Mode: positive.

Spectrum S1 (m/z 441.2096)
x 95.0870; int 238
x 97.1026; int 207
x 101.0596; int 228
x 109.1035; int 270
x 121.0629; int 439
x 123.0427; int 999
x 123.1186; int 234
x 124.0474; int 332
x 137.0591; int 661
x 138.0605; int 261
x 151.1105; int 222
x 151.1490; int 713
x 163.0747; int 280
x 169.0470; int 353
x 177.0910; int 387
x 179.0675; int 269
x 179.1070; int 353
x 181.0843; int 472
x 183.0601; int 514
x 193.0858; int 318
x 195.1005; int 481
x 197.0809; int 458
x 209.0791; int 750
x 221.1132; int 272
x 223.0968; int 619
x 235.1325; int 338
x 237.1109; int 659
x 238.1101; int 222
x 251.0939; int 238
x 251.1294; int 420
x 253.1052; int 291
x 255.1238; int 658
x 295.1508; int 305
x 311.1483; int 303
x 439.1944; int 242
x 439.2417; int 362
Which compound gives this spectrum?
Likely formula C20H34O9 ([M+Na]+, ion C20H34NaO9+). This scan alone may not settle the call. Estimated probability 0.78. tR 371 s.

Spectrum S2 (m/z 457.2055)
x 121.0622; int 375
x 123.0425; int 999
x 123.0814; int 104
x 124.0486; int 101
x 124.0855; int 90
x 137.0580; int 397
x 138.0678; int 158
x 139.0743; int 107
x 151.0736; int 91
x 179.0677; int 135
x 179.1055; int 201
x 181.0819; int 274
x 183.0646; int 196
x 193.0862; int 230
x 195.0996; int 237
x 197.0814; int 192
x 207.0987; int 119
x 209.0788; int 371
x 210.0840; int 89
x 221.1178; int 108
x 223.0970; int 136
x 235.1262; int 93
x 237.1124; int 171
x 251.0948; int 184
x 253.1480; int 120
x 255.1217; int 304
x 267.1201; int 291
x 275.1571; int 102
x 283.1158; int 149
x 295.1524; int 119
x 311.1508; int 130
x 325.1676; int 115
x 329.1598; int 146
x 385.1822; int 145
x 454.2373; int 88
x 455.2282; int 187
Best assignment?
Likely formula C20H34O10 ([M+Na]+, ion C20H34NaO10+). This scan alone may not settle the call. Estimated probability 0.80. tR 392 s.

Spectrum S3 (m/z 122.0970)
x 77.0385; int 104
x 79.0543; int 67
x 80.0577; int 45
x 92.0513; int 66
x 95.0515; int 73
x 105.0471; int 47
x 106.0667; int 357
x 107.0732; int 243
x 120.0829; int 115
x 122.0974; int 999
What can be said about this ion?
Tentative composition C8H12N+. This scan alone may not settle the call. tR 392 s.

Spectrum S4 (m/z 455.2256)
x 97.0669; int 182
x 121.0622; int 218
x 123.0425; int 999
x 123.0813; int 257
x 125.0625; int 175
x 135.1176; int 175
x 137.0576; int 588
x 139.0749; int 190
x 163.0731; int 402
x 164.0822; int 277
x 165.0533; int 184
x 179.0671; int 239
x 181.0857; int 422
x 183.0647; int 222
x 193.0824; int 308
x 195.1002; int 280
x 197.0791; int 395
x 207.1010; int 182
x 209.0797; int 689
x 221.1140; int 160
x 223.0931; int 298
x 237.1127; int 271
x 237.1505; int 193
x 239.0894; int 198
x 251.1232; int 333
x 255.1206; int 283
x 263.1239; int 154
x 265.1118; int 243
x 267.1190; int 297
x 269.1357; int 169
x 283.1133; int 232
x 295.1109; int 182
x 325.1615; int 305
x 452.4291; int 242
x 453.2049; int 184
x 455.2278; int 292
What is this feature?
Tentative composition C21H36NaO9+. This spectrum alone may not be enough to confirm it. Estimated probability 0.50. tR 395 s.

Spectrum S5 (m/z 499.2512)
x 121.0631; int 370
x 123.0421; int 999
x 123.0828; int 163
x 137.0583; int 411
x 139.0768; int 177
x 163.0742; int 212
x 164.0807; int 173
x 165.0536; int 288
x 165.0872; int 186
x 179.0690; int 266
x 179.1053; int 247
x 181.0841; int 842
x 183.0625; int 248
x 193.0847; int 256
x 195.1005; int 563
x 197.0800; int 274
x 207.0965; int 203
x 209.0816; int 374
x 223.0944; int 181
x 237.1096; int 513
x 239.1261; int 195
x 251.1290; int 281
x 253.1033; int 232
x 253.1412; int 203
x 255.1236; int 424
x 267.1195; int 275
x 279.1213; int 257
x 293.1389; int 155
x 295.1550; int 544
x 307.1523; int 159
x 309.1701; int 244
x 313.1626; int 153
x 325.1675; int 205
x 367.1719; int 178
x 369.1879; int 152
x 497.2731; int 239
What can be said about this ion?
Candidate ion formulas, none certain: C23H40NaO10+ (96% of fragment height). tR 396 s.

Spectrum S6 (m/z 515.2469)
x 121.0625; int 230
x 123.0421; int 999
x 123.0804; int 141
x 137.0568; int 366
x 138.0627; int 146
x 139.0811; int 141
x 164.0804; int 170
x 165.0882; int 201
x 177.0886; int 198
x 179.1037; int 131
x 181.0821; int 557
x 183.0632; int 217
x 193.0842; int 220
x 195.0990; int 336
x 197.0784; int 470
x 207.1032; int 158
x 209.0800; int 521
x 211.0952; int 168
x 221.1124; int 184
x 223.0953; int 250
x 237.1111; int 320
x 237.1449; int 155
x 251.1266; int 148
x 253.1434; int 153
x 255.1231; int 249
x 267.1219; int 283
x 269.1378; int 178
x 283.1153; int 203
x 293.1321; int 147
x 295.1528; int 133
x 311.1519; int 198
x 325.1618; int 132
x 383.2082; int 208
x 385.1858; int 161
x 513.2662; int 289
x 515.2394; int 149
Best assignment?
Tentative composition C21H35N6O9+. This spectrum alone may not be enough to confirm it. Estimated probability 0.67. tR 401 s.

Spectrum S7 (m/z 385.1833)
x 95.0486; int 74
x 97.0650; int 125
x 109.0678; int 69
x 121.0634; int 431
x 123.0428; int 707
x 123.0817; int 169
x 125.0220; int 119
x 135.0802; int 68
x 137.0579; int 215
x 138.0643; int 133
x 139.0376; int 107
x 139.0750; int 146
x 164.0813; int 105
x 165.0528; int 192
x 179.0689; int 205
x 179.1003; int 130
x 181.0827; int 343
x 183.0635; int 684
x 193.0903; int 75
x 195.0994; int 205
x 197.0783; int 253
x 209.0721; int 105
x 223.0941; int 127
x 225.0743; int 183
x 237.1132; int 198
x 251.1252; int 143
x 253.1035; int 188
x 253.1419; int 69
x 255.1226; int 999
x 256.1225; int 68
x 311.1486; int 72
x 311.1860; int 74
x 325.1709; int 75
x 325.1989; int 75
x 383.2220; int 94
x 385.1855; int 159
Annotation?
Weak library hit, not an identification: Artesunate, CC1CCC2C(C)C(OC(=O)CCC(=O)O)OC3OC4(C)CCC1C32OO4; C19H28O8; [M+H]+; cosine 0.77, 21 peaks. tR 403 s.

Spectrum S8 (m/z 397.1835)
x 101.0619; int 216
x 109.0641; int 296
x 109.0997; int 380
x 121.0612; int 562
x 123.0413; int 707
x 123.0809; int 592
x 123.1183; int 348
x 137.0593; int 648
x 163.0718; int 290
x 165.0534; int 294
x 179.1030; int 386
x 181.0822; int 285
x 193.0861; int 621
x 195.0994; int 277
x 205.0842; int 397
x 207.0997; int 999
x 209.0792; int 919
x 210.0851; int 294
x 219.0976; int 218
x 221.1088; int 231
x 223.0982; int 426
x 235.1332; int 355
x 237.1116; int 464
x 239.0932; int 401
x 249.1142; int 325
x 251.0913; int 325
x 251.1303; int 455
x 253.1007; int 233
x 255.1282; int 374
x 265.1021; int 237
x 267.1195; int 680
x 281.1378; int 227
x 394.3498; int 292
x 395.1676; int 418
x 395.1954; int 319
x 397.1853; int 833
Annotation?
Likely formula C18H30O8 ([M+Na]+, ion C18H30NaO8+). This scan alone may not settle the call. Estimated probability 0.84. tR 405 s.

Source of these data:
Organism or sample type: Xenopyrenochaetopsis pratorum
Mass spectrometer: impact HD
Preparation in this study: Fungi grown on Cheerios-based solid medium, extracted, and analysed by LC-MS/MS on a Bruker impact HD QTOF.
Medium: Cheerios-based medium
Material: fungal culture extract
Title: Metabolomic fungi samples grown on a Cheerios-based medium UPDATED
Keywords: Metabolomic, fungi, Microbes, Cheerios
